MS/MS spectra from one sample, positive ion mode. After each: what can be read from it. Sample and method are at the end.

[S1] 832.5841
773.513 13 C43H75NaO8P+ (C3H9N lost)
650.524 19
649.519 100
627.538 16 C41H71O4+
489.240 6 C25H39NaO6P+
341.306 9 C21H41O3+
146.982 51 C2H5NaO4P+
What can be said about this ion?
A weak lead: PC 38:4, C46H84NO8P, [M+Na]+. Retention time: 20.4 min.

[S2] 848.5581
848.553 16 precursor
789.481 60
665.559 12
627.538 12 C41H71O4+
403.322 7 C26H43O3+
341.306 5 C21H41O3+
184.074 15
162.956 100 C2H5KO4P+
Best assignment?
Ion formula probably C46H84KNO8P+. Another ion of the same compound would help confirm this. Retention time: 20.5 min.

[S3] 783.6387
765.702 17
724.601 100 C43H83NO5P+ (C2H5NO lost)
723.748 21
600.664 14
184.039 93 C11H6NO2+
What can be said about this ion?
Probably SM 40:3;O2, C45H87N2O6P, as [M+H]+. This scan alone may not settle the call. Retention time: 20.5 min.

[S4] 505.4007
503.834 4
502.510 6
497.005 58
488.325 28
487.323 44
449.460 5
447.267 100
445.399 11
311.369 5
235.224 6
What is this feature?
Ion formula probably C30H53N2O4+. This scan alone may not settle the call. Much of the strong signal is not assigned to this ion. Retention time: 20.7 min.

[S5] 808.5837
808.586 12 precursor
749.512 29 C41H75NaO8P+ (C3H9N lost)
625.519 100
603.537 47 C39H71O4+
465.239 6 C23H39NaO6P+
184.074 5
146.982 89 C2H5NaO4P+
Identity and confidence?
Ion formula probably C44H84NNaO8P+. Retention time: 20.8 min.

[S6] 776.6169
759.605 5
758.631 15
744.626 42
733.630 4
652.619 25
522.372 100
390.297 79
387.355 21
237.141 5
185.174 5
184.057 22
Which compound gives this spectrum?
Composition C43H87NO8P+; not identified further. This scan alone may not settle the call. Retention time: 20.9 min.

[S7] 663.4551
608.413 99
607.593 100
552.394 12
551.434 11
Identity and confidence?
Composition C42H64O4P+; not identified further. This scan alone may not settle the call. Retention time: 20.9 min.

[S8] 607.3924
551.330 27 C34H48O4P+ (C4H8 lost)
495.267 100 C30H40O4P+
439.205 24 C26H32O4P+
Identity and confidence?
C38H56O4P+; most likely C38H55O4P as [M+H]+. No structure assigned. Retention time: 20.9 min.
Chance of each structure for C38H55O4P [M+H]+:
- CC(C)(C)c1ccc(OP(=O)(Oc2ccc(C(C)(C)C)cc2C(C)(C)C)Oc2ccc(C(C)(C)C)cc2C(C)(C)C)cc1 (in silico), p=16%
- (2-tert-butylphenyl) bis(2,4-ditert-butylphenyl) phosphate, CC(C)(C)c1ccc(OP(=O)(Oc2ccccc2C(C)(C)C)Oc2ccc(C(C)(C)C)cc2C(C)(C)C)c(C(C)(C)C)c1, p=4%
- none of these, p=80%

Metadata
MS platform: LTQ Velos ETD
Method: LC-MS/MS lipidomics, positive mode
Run type: pooled QC
Project: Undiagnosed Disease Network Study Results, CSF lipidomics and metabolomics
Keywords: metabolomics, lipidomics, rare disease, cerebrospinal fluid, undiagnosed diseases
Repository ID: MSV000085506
